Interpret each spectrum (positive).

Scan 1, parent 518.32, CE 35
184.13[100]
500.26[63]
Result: Best ion formula, uncertain: C26H49NO7P+. This scan alone may not settle the call. tR 39.1 min.

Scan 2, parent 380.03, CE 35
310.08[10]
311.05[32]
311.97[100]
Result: Likely inorganic or metal-containing ion. This scan alone may not settle the call. Estimated probability 0.78. tR 39.3 min.

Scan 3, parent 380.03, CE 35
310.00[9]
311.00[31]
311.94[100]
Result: Likely inorganic or metal-containing ion. This scan alone may not settle the call. Estimated probability 0.78. tR 39.1 min.

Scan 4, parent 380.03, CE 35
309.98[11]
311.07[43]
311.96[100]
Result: Likely inorganic or metal-containing ion. Estimated probability 0.80. tR 39.2 min.

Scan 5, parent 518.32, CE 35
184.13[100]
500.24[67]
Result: Best ion formula, uncertain: C26H49NO7P+. This scan alone may not settle the call. tR 39.1 min.

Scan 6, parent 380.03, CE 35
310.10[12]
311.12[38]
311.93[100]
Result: Likely inorganic or metal-containing ion. This scan alone may not settle the call. Estimated probability 0.78. tR 39.2 min.

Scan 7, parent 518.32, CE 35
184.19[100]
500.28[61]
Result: Best ion formula, uncertain: C26H49NO7P+. This scan alone may not settle the call. tR 39.2 min.

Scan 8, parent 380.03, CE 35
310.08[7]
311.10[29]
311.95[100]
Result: Likely inorganic or metal-containing ion. This scan alone may not settle the call. Estimated probability 0.78. tR 39.1 min.

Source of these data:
Source given for the study: Spinacia oleracea
Acquired on: LTQ-FT (Thermo Fisher Scientific)
This injection: treatment: UV cut film; organism: Spinacia oleracea; cultivar: Nihon; tissue: leaf
